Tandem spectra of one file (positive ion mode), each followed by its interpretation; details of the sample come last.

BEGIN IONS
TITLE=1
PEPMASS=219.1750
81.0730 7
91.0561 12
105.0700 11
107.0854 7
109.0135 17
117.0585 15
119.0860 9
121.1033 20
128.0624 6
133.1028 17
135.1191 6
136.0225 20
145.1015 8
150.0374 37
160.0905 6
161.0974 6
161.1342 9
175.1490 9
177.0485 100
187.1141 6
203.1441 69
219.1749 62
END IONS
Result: Ion formula probably C15H23O+. This spectrum alone may not be enough to confirm it. Much of the strong signal is not assigned to this ion. Retention time: 5.1 min.

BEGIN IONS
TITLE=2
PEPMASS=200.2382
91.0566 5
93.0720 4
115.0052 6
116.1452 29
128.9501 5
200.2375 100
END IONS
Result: Ion formula probably C13H30N+. Retention time: 5.2 min.

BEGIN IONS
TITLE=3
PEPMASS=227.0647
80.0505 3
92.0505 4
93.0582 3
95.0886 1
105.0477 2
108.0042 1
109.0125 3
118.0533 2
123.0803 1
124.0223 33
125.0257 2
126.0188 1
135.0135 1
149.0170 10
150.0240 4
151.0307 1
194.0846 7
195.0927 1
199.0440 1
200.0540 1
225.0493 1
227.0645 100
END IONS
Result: Tentatively N-phenyl-1,3-benzothiazol-2-amine, c1ccc(Nc2nc3ccccc3s2)cc1 (C13H10N2S, [M+H]+). Class: Benzothiazoles. Retention time: 6.1 min.
Assigned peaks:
- 80.0505 C5H6N+
- 92.0505 C6H6N+
- 93.0582 C6H7N+•
- 124.0223 C6H6NS+
- 149.0170 C7H5N2S+
- 194.0846 C13H10N2+•
- 200.0540 C12H10NS+
- 227.0645 C13H11N2S+ (precursor)
Chance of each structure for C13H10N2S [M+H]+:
- N-phenyl-1,3-benzothiazol-2-amine, c1ccc(Nc2nc3ccccc3s2)cc1 0.56
- something else 0.44

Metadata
Source given for the study: food metagenome
Instrument: maXis
Method: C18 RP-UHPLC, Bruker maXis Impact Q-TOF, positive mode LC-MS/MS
Material: food and beverage
Extract: ethanol
Project: Global Foodomics dataset 3500
Accession: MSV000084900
